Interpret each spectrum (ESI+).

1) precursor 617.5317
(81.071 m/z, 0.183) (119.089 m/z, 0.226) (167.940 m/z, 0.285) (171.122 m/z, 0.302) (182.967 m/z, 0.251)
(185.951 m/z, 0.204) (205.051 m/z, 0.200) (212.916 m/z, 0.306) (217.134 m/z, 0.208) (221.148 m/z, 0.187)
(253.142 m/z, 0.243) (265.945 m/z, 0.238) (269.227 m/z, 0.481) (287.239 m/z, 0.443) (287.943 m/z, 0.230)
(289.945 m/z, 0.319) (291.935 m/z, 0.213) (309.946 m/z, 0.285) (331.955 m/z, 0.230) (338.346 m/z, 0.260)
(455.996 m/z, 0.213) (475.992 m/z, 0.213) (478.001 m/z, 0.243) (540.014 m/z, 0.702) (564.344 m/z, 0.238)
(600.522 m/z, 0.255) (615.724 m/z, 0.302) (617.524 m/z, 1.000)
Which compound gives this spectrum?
By mass alone: 81.071 C6H9+. Formula: undetermined. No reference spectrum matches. Elutes at 10.4 min.

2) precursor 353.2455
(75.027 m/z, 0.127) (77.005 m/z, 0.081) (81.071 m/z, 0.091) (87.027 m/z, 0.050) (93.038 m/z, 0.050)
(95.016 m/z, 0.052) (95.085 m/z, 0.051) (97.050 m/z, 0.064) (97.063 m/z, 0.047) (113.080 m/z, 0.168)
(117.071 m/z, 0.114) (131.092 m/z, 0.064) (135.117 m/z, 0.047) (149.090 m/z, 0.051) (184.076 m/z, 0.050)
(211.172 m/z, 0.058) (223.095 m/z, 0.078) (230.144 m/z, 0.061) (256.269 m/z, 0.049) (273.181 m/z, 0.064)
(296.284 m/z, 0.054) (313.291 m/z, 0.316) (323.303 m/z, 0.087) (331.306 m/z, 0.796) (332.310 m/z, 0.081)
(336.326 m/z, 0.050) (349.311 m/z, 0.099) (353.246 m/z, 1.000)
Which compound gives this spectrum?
Ion formula C22H34NaO2+; adduct and structure open. This ion alone may not settle the call. Some main peaks are unassigned, so the spectrum may be mixed. Elutes at 10.5 min.

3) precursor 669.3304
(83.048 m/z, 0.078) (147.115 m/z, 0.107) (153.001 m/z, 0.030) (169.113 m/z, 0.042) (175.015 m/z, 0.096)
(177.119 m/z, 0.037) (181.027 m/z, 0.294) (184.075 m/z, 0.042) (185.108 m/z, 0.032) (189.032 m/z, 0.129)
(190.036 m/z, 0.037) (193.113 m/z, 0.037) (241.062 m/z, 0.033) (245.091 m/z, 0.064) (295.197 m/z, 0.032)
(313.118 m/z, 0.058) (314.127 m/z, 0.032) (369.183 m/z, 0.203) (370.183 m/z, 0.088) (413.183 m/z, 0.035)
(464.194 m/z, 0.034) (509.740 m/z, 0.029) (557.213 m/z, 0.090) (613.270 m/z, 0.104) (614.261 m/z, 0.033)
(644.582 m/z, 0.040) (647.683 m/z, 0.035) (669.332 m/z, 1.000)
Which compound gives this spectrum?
Mass differences fit C4H8 to 613.270. Formula: undetermined. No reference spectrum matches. Elutes at 10.6 min.

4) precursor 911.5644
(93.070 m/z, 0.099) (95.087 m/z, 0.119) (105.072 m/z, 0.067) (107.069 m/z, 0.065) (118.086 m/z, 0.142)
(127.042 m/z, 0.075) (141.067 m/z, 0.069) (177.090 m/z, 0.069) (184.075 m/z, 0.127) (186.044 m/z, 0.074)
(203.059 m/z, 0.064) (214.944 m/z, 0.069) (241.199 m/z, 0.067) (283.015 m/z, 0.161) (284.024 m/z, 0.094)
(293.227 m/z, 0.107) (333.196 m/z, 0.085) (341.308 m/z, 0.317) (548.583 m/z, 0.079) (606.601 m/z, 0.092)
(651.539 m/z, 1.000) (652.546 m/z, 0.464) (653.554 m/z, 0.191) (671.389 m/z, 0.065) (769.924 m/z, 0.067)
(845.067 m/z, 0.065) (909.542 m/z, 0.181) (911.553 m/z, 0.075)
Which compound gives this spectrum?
Likely the lipid PI 40:6 (C49H83O13P, [M+H]+). Estimated probability 0.74. Elutes at 10.7 min.
Assigned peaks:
- 341.308 C21H41O3+
- 283.015 C15H8O4P+
- 141.067 C4H14O3P+
- 95.087 C7H11+
- 93.070 C7H9+

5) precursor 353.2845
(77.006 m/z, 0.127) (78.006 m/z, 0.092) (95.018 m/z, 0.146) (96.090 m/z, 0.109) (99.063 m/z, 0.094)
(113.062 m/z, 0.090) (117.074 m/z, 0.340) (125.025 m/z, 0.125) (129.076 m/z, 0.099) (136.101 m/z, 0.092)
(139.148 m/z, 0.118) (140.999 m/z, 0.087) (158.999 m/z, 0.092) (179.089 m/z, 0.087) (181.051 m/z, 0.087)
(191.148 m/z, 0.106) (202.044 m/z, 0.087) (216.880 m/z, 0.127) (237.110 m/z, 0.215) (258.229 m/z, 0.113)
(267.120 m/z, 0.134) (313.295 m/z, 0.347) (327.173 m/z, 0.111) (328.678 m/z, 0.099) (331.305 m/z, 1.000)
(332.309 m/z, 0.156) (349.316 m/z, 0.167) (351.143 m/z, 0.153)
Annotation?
By mass alone: 139.148 C10H19+, 113.062 C6H9O2+. Formula: undetermined. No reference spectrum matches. Elutes at 10.8 min.

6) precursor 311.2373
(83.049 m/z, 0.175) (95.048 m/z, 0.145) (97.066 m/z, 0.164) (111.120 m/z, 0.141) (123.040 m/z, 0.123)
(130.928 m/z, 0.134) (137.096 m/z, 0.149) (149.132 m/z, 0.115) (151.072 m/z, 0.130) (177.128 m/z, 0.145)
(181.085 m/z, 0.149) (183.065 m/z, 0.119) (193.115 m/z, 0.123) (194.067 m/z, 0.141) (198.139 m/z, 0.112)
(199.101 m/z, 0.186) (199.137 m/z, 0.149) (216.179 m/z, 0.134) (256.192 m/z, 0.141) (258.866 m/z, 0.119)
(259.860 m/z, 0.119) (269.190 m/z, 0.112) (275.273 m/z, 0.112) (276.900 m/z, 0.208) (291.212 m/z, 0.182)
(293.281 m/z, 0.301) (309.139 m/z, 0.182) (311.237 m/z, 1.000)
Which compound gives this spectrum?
Mass differences fit C3H6 to 269.190. Formula: undetermined. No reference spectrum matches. Elutes at 11.4 min.

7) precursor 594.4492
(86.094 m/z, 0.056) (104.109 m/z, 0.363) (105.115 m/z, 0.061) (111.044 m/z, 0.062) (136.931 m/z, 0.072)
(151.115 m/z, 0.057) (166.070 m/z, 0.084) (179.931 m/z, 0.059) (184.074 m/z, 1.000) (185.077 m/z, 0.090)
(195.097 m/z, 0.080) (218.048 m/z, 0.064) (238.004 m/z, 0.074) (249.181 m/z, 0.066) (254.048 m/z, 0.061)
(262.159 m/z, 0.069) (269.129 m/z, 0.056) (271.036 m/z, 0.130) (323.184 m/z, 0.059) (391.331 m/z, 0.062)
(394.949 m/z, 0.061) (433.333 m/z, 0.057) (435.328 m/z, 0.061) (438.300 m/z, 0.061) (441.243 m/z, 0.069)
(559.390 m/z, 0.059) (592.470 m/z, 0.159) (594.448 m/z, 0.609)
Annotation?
Ion formula probably C31H65NO7P+. Class: Glycerophospholipids. Estimated probability 0.58. Elutes at 11.4 min.
Assigned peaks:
- 594.448 C31H65NO7P+ (precursor)
- 438.300 C21H45NO6P+
- 435.328 C23H48O5P+
- 269.129 C14H22O3P+
- 184.074 C5H15NO4P+
- 111.044 C6H7O2+

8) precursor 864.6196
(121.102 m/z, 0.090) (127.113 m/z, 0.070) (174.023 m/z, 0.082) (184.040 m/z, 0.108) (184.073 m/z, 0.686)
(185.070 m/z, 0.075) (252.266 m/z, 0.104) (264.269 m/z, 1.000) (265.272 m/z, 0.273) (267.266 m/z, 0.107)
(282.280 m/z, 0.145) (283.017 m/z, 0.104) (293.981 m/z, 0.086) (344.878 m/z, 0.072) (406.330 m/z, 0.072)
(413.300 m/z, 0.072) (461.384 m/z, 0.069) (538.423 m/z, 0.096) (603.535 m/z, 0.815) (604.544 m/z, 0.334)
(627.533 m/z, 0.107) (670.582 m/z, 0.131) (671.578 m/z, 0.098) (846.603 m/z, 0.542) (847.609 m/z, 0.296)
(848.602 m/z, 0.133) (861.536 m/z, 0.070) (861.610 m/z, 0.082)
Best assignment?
By mass alone: 121.102 C9H13+. Formula: undetermined. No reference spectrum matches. Elutes at 11.5 min.

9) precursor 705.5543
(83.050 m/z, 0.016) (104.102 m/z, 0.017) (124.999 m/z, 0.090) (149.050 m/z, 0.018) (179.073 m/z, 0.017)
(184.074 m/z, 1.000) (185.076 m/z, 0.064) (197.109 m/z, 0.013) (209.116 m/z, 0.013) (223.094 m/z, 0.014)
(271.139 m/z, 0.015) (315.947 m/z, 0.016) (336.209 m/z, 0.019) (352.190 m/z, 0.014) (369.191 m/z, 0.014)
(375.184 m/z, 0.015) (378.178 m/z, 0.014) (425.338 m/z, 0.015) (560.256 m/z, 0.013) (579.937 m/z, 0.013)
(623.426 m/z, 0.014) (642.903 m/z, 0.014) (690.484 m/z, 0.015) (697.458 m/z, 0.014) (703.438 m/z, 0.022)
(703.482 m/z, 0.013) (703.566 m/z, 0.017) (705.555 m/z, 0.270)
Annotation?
Ion formula probably C38H78N2O7P+. Estimated probability 0.58. Elutes at 11.9 min.
Assigned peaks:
- 705.555 C38H78N2O7P+ (precursor)
- 184.074 C5H15NO4P+
- 124.999 C4HN2O3+

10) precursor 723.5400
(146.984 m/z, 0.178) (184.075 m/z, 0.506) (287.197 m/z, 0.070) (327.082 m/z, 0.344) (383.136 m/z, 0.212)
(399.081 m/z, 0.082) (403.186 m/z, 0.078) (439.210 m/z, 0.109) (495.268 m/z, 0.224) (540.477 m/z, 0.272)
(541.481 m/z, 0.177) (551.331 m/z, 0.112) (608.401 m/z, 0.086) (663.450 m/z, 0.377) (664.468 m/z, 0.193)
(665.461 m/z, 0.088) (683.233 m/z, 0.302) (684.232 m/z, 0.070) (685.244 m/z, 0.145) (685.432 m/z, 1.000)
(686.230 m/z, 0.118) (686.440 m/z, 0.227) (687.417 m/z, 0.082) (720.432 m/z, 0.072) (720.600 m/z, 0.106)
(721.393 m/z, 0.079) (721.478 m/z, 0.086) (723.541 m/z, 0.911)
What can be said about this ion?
Ion formula probably C39H77N2NaO6P+. Elutes at 12.0 min.

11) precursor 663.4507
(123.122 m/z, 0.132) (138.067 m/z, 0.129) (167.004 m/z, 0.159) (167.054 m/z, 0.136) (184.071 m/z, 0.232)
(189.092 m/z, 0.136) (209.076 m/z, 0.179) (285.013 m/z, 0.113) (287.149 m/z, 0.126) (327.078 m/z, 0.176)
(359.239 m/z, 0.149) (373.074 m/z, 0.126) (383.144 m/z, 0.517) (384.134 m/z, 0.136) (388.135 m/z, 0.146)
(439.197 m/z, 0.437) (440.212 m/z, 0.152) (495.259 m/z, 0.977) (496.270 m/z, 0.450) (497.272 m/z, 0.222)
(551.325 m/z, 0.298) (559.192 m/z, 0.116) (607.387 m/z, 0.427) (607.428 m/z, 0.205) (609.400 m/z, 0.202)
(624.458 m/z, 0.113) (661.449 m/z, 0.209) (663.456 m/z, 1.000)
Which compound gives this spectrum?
Ion formula probably C42H64O4P+. This scan alone may not settle the call. Elutes at 12.1 min.

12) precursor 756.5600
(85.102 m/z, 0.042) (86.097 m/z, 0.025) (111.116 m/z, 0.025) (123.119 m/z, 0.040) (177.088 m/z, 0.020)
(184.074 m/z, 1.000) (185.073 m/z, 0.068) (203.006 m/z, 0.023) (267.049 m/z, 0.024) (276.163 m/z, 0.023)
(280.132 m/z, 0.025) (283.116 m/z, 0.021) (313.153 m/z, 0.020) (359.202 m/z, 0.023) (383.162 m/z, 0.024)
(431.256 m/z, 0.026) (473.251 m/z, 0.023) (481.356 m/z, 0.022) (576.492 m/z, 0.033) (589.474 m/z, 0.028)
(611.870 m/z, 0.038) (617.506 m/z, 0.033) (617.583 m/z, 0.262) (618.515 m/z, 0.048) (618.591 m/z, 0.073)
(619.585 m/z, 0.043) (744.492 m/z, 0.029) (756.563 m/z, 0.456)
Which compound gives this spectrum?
Likely formula C42H78NO8P ([M+H]+, ion C42H79NO8P+). This scan alone may not settle the call. Estimated probability 0.72. Elutes at 12.1 min.
Assigned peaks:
- 756.563 C42H79NO8P+ (precursor)
- 618.515 C38H68NO5+
- 184.074 C5H15NO4P+
- 85.102 C6H13+

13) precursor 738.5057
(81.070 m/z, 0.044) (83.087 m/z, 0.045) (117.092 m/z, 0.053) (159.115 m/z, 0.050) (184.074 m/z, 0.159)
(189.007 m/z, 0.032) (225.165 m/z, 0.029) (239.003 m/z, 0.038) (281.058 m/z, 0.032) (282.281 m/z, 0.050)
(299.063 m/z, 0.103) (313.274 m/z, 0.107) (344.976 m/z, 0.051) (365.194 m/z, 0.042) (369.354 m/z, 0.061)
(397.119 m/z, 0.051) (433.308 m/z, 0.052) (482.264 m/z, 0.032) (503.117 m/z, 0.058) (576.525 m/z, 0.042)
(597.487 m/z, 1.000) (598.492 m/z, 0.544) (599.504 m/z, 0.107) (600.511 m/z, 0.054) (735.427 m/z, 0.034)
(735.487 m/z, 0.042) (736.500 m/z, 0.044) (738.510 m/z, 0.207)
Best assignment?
Ion formula probably C41H73NO8P+. Class: Glycerophospholipids. Estimated probability 0.83. Elutes at 12.7 min.
Assigned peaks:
- 738.510 C41H73NO8P+ (precursor)
- 599.504 C39H67O4+
- 433.308 C23H46O5P+
- 369.354 C27H45+
- 365.194 C27H25O+
- 313.274 C19H37O3+
- 282.281 C18H36NO+
- 184.074 C5H15NO4P+
- 117.092 C6H13O2+
- 83.087 C6H11+
- 81.070 C6H9+

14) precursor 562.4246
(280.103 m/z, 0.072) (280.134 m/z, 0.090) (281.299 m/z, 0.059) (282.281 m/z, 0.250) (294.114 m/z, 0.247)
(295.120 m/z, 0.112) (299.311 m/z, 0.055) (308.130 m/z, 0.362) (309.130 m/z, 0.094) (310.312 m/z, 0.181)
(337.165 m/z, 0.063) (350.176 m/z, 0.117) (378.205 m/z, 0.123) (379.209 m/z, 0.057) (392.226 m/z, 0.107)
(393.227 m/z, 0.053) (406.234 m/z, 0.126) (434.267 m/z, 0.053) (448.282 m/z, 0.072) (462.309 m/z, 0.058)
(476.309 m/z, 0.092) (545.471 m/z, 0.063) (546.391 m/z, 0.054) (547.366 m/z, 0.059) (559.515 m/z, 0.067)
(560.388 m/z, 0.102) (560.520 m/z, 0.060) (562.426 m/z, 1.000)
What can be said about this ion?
Candidate ion formulas, none certain: C30H61NO6P+, score 0.37. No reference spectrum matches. Elutes at 12.9 min.

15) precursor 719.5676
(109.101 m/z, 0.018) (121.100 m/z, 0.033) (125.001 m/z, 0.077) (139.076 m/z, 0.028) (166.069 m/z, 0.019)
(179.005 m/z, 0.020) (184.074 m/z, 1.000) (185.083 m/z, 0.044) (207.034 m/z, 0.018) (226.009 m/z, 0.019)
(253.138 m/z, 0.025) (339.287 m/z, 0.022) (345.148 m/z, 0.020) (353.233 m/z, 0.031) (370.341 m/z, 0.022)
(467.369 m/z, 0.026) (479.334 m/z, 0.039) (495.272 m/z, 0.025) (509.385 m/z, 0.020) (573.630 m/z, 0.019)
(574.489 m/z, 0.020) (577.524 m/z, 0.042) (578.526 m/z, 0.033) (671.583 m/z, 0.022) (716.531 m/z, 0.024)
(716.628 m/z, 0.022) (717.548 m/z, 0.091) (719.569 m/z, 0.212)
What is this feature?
Likely formula C39H79N2O7P ([M+H]+, ion C39H80N2O7P+). This scan alone may not settle the call. Estimated probability 0.85. Elutes at 13.0 min.
Assigned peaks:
- 719.569 C39H80N2O7P+ (precursor)
- 185.083 C9H13O4+
- 184.074 C5H15NO4P+
- 125.001 C2H6O4P+

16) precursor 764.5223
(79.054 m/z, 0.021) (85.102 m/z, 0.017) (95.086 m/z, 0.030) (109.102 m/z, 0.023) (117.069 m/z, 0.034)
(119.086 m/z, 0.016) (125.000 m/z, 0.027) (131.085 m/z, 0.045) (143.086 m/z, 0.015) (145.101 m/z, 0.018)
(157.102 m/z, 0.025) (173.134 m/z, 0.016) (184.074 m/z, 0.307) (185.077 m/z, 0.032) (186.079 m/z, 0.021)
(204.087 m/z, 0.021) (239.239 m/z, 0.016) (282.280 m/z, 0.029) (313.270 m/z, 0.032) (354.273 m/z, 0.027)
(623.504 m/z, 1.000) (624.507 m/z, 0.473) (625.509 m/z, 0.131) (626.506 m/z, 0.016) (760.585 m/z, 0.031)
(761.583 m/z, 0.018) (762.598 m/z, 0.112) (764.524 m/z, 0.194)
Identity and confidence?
Ion formula C43H75NO8P+; adduct and structure open. Elutes at 13.1 min.

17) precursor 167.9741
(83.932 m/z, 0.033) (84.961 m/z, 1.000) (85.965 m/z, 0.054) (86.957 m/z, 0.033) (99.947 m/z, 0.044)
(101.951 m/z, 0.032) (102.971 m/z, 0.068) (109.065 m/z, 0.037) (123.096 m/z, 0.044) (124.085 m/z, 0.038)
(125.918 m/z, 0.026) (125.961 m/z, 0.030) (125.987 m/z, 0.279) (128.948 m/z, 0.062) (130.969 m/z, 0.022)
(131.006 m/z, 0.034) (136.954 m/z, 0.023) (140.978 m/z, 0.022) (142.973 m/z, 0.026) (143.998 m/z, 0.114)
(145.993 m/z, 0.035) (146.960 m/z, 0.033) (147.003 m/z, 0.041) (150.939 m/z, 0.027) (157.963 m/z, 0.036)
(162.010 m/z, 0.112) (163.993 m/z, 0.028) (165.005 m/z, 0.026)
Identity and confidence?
Likely inorganic or metal-containing ion. Estimated probability 0.80. Elutes at 13.9 min.

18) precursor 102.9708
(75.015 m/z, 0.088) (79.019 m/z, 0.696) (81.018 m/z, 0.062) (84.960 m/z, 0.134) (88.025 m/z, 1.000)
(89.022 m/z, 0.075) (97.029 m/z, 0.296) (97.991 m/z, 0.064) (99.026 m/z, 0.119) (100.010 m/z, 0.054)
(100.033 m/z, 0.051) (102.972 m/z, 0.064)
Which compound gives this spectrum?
Mass differences fit H2O to 84.960. Formula: undetermined. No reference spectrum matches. Elutes at 14.4 min.

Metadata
Organism or sample type: Mus musculus
Mass spectrometer: maXis 4G
Dose: undiluted
Extract: methanol
Setting: germ-free
Material: peripheral blood plasma
Dataset: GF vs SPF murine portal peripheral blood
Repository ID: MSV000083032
